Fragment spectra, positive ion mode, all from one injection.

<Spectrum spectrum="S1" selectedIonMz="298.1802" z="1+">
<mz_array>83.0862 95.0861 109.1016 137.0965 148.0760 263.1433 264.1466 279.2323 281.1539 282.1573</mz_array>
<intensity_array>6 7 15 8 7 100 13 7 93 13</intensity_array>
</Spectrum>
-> Ion C19H24NO2+, likely [M+NH4]+ of C19H20O2; structure open. Eluted at 23.4 min.

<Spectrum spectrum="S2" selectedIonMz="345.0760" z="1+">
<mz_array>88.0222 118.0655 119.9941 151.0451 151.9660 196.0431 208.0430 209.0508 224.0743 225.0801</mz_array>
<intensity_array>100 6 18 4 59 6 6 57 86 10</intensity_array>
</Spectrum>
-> Tentative composition C14H21N2O2S3+. Eluted at 24.3 min.
Fragment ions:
m/z 224.0743 C11H14NO2S+ (loss of C3H7NS2)
m/z 209.0508 C10H11NO2S+•
m/z 208.0430 C10H10NO2S+ (loss of C4H11NS2)
m/z 196.0431 C9H10NO2S+ (loss of C5H11NS2)
m/z 119.9941 C3H6NS2+
m/z 118.0655 C8H8N+
m/z 88.0222 C3H6NS+

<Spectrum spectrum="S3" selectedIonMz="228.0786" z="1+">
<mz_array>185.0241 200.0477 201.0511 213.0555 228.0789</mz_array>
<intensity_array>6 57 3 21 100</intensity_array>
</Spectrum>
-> Ion C11H15ClNO2+, likely [M+H]+ of C11H14ClNO2; structure open. Eluted at 22.2 min.
Fragment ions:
m/z 228.0789 C11H15ClNO2+ precursor
m/z 213.0555 C10H12ClNO2+•
m/z 200.0477 C9H11ClNO2+ (loss of C2H4)
m/z 185.0241 C8H8ClNO2+•
Ranked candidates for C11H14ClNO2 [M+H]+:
ethyl 3-chloro-4-(dimethylamino)benzoate, CCOC(=O)c1ccc(N(C)C)c(Cl)c1 (12%)
ethyl 3-chloro-5-(dimethylamino)benzoate, CCOC(=O)c1cc(Cl)cc(N(C)C)c1 (8%)
ethyl 2-chloro-4-(dimethylamino)benzoate, CCOC(=O)c1ccc(N(C)C)cc1Cl (3%)
something else (77%)

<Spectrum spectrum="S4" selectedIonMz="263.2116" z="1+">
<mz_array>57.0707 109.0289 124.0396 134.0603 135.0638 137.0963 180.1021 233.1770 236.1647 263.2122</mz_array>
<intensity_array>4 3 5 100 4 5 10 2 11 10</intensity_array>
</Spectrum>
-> Tentative composition C16H27N2O+. Eluted at 21.7 min.
Fragment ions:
m/z 263.2122 C16H27N2O+ precursor
m/z 137.0963 C9H13O+ (loss of C7H14N2)
m/z 134.0603 C8H8NO+ (loss of C8H19N)
m/z 57.0707 C4H9+

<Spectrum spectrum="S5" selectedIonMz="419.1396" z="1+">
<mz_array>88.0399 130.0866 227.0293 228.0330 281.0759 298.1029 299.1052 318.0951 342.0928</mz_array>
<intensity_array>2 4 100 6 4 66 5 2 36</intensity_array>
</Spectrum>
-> Ion C16H21F6N2O4+, likely [M+NH4]+ of C16H17F6NO4; structure open. Eluted at 24.6 min.

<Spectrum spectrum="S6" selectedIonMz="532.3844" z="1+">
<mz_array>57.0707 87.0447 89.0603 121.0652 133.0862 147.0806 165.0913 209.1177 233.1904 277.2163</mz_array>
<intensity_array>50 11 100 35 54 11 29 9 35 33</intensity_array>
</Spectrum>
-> [M+NH4]+ of C28H50O8; a weak lead is CC(C)(C)CC(C)(C)c1ccc(OCCOCCOCCOCCOCCOCCOCCO)cc1 or something close to it. Likely class: Benzene and substituted derivatives. Eluted at 25.2 min.
Fragment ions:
m/z 233.1904 C16H25O+
m/z 209.1177 C12H17O3+
m/z 165.0913 C10H13O2+
m/z 147.0806 C10H11O+
m/z 121.0652 C8H9O+
m/z 87.0447 C4H7O2+
m/z 57.0707 C4H9+
Ranked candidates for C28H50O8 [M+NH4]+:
CC(C)(C)CC(C)(C)c1ccc(OCCOCCOCCOCCOCCOCCOCCO)cc1 (46%)
something else (54%)

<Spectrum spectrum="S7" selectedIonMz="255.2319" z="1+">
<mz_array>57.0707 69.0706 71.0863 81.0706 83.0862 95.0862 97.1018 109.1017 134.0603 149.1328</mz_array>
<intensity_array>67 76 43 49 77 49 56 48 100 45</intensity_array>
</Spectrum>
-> Ion formula C16H31O2+; adduct and structure open. Likely class: Fatty Acyls. Eluted at 24.4 min.
Fragment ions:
m/z 109.1017 C8H13+ (loss of C8H18O2)
m/z 97.1018 C7H13+ (loss of C9H18O2)
m/z 95.0862 C7H11+ (loss of C9H20O2)
m/z 83.0862 C6H11+ (loss of C10H20O2)
m/z 81.0706 C6H9+ (loss of C10H22O2)
m/z 71.0863 C5H11+ (loss of C11H20O2)
m/z 69.0706 C5H9+ (loss of C11H22O2)
m/z 57.0707 C4H9+ (loss of C12H22O2)

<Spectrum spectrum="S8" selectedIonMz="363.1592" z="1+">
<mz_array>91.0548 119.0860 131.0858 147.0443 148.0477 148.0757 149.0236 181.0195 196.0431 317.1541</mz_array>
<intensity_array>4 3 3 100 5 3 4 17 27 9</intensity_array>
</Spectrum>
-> Ranked ion formulas (unconfirmed): C15H27N2O6S+ 0.12. Eluted at 23.3 min.

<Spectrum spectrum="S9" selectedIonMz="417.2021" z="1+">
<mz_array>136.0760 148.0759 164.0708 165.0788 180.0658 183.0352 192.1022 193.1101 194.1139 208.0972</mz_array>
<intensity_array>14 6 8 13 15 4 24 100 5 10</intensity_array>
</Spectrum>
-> Fragments with one fitting formula: 148.0759 C9H10NO+, 136.0760 C8H10NO+. Eluted at 16.7 min.

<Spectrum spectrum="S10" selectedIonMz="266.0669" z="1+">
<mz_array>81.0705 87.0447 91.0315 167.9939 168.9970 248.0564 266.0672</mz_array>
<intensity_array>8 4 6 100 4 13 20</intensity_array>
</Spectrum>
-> [M+H]+ of C13H15NOS2; a weak lead is 2-(1,3-benzothiazol-2-ylsulfanyl)cyclohexan-1-ol, OC1CCCCC1Sc1nc2ccccc2s1 or something close to it. Likely class: Benzothiazoles. Eluted at 17.0 min.
Fragment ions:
m/z 266.0672 C13H16NOS2+ precursor
m/z 167.9939 C7H6NS2+ (loss of C6H10O)
m/z 81.0705 C6H9+ (loss of C7H7NOS2)
Ranked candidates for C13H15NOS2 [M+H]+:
2-(1,3-benzothiazol-2-ylsulfanyl)cyclohexan-1-ol, OC1CCCCC1Sc1nc2ccccc2s1 (40%)
something else (60%)

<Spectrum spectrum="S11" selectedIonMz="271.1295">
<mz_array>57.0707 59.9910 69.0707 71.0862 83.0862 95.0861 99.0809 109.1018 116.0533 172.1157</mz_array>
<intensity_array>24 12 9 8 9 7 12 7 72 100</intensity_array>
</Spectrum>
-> Fragments with one fitting formula: 109.1018 C8H13+, 99.0809 C6H11O+, 95.0861 C7H11+, 83.0862 C6H11+, 71.0862 C5H11+, 69.0707 C5H9+, 57.0707 C4H9+. Eluted at 25.2 min.

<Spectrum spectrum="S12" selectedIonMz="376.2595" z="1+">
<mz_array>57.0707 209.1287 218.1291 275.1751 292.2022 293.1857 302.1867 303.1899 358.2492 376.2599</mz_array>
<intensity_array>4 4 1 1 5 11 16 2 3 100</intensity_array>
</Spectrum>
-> Ion formula C21H34N3O3+; adduct and structure open. Eluted at 16.9 min.

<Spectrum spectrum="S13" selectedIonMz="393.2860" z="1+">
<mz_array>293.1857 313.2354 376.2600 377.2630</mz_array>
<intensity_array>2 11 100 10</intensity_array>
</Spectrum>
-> Ion formula C21H37N4O3+; adduct and structure open. Eluted at 17.9 min.

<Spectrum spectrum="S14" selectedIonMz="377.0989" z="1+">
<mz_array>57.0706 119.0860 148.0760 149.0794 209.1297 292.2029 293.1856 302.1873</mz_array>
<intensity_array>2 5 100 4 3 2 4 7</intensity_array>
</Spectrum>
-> Ranked ion formulas (unconfirmed): C18H21N2O3S2+ 0.55. Top candidate: [M+H]+ of C18H20N2O3S2. Under C18H21N2O3S2+: fragments: 148.0760 C9H10NO+, 119.0860 C9H11+. Eluted at 21.6 min.

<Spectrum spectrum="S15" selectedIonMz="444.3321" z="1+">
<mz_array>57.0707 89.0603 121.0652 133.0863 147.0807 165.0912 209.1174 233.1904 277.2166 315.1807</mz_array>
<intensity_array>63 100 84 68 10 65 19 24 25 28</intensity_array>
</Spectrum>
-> [M+NH4]+ of C24H42O6; a weak lead is CC(C)(C)CC(C)(C)c1ccc(OCCOCCOCCOCCOCCO)cc1 or something close to it. Likely class: Benzene and substituted derivatives. Eluted at 25.6 min.
Fragment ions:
m/z 233.1904 C16H25O+
m/z 209.1174 C12H17O3+
m/z 165.0912 C10H13O2+
m/z 147.0807 C10H11O+
m/z 121.0652 C8H9O+
m/z 57.0707 C4H9+
Ranked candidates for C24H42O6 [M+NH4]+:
CC(C)(C)CC(C)(C)c1ccc(OCCOCCOCCOCCOCCO)cc1 (44%)
something else (56%)

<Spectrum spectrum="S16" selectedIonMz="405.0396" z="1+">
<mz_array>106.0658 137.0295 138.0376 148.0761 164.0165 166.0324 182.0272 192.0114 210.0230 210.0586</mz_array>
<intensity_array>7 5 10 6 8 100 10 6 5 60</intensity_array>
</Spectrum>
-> Ion C18H17N2O3S3+, likely [M+H]+ of C18H16N2O3S3; structure open. Eluted at 21.2 min.
Fragment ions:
m/z 210.0586 C10H12NO2S+ (loss of C8H5NOS2)
m/z 210.0230 C9H8NO3S+ (loss of C9H9NS2)
m/z 192.0114 C9H6NO2S+
m/z 182.0272 C8H8NO2S+
m/z 166.0324 C8H8NOS+
m/z 164.0165 C8H6NOS+
m/z 148.0761 C9H10NO+
m/z 138.0376 C7H8NS+
m/z 106.0658 C7H8N+

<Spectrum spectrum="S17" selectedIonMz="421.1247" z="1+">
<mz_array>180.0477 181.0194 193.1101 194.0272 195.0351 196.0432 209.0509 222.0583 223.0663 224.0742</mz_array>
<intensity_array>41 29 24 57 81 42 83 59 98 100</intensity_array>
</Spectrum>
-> Tentative composition C20H25N2O4S2+. Eluted at 25.0 min.
Fragment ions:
m/z 224.0742 C11H14NO2S+ (loss of C9H11NO2S)
m/z 223.0663 C11H13NO2S+•
m/z 209.0509 C10H11NO2S+•
m/z 196.0432 C9H10NO2S+
m/z 195.0351 C9H9NO2S+•
m/z 194.0272 C9H8NO2S+
m/z 193.1101 C11H15NO2+•
m/z 181.0194 C8H7NO2S+•
m/z 180.0477 C9H10NOS+

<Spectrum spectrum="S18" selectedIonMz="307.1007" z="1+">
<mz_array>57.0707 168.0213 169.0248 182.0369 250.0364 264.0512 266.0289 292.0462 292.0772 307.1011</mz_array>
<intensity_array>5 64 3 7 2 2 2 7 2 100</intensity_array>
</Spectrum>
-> Ion C16H17ClFN2O+, likely [M+H]+ of C16H16ClFN2O; structure open. Eluted at 19.4 min.
Fragment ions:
m/z 307.1011 C16H17ClFN2O+ precursor
m/z 182.0369 C9H9ClNO+ (loss of C7H8FN)
m/z 168.0213 C8H7ClNO+ (loss of C8H10FN)
m/z 57.0707 C4H9+

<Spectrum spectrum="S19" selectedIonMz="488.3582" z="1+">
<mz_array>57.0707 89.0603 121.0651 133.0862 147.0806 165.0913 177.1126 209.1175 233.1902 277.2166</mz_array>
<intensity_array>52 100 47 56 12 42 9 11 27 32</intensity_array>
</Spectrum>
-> [M+NH4]+ of C26H46O7; a weak lead is CC(C)(C)CC(C)(C)c1ccc(OCCOCCOCCOCCOCCOCCO)cc1 or something close to it. Likely class: Benzene and substituted derivatives. Eluted at 25.5 min.
Fragment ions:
m/z 233.1902 C16H25O+
m/z 209.1175 C12H17O3+
m/z 165.0913 C10H13O2+
m/z 147.0806 C10H11O+
m/z 121.0651 C8H9O+
m/z 57.0707 C4H9+
Ranked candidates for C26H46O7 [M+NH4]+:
CC(C)(C)CC(C)(C)c1ccc(OCCOCCOCCOCCOCCOCCO)cc1 (45%)
something else (55%)

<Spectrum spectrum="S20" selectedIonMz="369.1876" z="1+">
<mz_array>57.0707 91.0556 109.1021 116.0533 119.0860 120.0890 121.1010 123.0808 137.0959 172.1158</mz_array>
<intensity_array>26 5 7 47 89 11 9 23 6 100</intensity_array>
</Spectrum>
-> Fragments with one fitting formula: 123.0808 C8H11O+, 119.0860 C9H11+, 109.1021 C8H13+. Eluted at 20.1 min.

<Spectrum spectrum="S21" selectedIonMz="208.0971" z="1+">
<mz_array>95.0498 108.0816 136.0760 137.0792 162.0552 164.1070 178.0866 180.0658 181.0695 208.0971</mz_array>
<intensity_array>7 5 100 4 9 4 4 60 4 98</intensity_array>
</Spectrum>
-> Ion C11H14NO3+, likely [M+H]+ of C11H13NO3; structure open. Eluted at 17.0 min.
Fragment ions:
m/z 208.0971 C11H14NO3+ precursor
m/z 180.0658 C9H10NO3+ (loss of C2H4)
m/z 164.1070 C10H14NO+ (loss of CO2)
m/z 162.0552 C9H8NO2+ (loss of C2H6O)
m/z 136.0760 C8H10NO+ (loss of C3H4O2)
m/z 108.0816 C7H10N+ (loss of C4H4O3)
m/z 95.0498 C6H7O+ (loss of C5H7NO2)
Ranked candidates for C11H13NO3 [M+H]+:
ethyl 4-[formyl(methyl)amino]benzoate, CCOC(=O)c1ccc(N(C)C=O)cc1 (14%)
ethyl N-(4-formylphenyl)-N-methylcarbamate, CCOC(=O)N(C)c1ccc(C=O)cc1 (4%)
something else (82%)

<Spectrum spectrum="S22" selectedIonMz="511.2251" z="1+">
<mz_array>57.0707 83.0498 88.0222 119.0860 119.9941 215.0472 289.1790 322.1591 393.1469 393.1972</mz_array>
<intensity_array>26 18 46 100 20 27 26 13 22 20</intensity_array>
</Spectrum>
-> Tentative composition C29H36O6P+. Eluted at 23.0 min.
Fragment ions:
m/z 393.1469 C20H26O6P+ (loss of C9H10)
m/z 215.0472 C9H12O4P+
m/z 119.0860 C9H11+
m/z 83.0498 C5H7O+
m/z 57.0707 C4H9+
Ranked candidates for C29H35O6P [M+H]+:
CC(C)(c1ccccc1)c1ccc(OP2(=O)OCC(CO)(CO)CO2)c(C(C)(C)c2ccccc2)c1 (in silico) (10%)
something else (90%)

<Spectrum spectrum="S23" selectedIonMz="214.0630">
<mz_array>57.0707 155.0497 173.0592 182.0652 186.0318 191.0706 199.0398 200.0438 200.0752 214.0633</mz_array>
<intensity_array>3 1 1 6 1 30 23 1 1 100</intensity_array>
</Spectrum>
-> Tentative composition C10H13ClNO2+. A better scan would help confirm this. Eluted at 18.3 min.

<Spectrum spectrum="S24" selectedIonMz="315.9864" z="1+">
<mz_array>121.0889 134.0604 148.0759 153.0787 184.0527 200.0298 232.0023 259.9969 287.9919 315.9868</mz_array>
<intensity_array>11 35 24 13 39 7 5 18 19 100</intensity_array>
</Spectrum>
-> Mass differences fit CO to 287.9919. Ranked ion formulas (unconfirmed): C12H11ClNO3S2+ 0.11. Eluted at 21.3 min.

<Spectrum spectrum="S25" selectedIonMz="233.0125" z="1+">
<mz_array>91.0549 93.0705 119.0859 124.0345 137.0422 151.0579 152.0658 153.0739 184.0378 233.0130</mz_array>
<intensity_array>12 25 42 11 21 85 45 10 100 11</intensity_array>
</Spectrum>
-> Fragments with one fitting formula: 93.0705 C7H9+, 91.0549 C7H7+. Eluted at 16.9 min.

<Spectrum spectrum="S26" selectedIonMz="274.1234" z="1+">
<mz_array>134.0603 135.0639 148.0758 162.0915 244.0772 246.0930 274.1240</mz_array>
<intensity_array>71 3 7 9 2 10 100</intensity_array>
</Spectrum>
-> Mass differences fit C2H4 to 246.0930. Ranked ion formulas (unconfirmed): C19H16NO+ 0.21. Eluted at 25.0 min.

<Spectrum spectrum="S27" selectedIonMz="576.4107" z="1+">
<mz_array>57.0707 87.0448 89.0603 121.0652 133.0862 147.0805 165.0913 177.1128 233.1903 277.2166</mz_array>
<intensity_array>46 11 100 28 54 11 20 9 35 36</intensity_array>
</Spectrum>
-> [M+NH4]+ of C30H54O9; a weak lead is Anapoe-X-114, CC(C)(C)CC(C)(C)c1ccc(OCCOCCOCCOCCOCCOCCOCCOCCO)cc1 or something close to it. Eluted at 25.1 min.
Fragment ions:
m/z 233.1903 C16H25O+
m/z 177.1128 C8H17O4+
m/z 165.0913 C10H13O2+
m/z 147.0805 C10H11O+
m/z 133.0862 C6H13O3+
m/z 121.0652 C8H9O+
m/z 89.0603 C4H9O2+
m/z 87.0448 C4H7O2+
m/z 57.0707 C4H9+
Ranked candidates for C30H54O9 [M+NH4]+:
Anapoe-X-114, CC(C)(C)CC(C)(C)c1ccc(OCCOCCOCCOCCOCCOCCOCCOCCO)cc1 (33%)
CCCCCCCCc1ccc(OCCOCCOCCOCCOCCOCCOCCOCCO)cc1 (11%)
something else (56%)

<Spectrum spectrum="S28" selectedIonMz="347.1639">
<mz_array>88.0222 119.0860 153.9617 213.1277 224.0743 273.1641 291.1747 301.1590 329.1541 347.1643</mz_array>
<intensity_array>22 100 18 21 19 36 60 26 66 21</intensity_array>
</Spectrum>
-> Ion C23H23O3+, likely [M+H]+ of C23H22O3; structure open. Eluted at 24.0 min.

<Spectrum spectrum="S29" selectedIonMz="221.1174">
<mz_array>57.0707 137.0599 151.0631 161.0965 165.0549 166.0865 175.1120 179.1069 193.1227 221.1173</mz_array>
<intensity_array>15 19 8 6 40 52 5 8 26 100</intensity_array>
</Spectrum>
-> Ion formula C13H17O3+; adduct and structure open. Eluted at 23.4 min.
Fragment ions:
m/z 221.1173 C13H17O3+ precursor
m/z 193.1227 C12H17O2+ (loss of CO)
m/z 179.1069 C11H15O2+ (loss of C2H2O)
m/z 175.1120 C12H15O+ (loss of CH2O2)
m/z 165.0549 C9H9O3+ (loss of C4H8)
m/z 161.0965 C11H13O+ (loss of C2H4O2)
m/z 137.0599 C8H9O2+ (loss of C5H8O)
m/z 57.0707 C4H9+ (loss of C9H8O3)

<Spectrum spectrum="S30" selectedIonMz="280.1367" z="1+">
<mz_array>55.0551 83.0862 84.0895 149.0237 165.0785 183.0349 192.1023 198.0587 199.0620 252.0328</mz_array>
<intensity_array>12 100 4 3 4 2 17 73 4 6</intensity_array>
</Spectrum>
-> Tentative composition C15H22NO2S+. Eluted at 18.3 min.
Fragment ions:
m/z 198.0587 C9H12NO2S+ (loss of C6H10)
m/z 192.1023 C11H14NO2+ (loss of C4H8S)
m/z 83.0862 C6H11+ (loss of C9H11NO2S)
m/z 55.0551 C4H7+

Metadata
Source given for the study: environmental samples
Sample: method: hydroxyl derivatization
Data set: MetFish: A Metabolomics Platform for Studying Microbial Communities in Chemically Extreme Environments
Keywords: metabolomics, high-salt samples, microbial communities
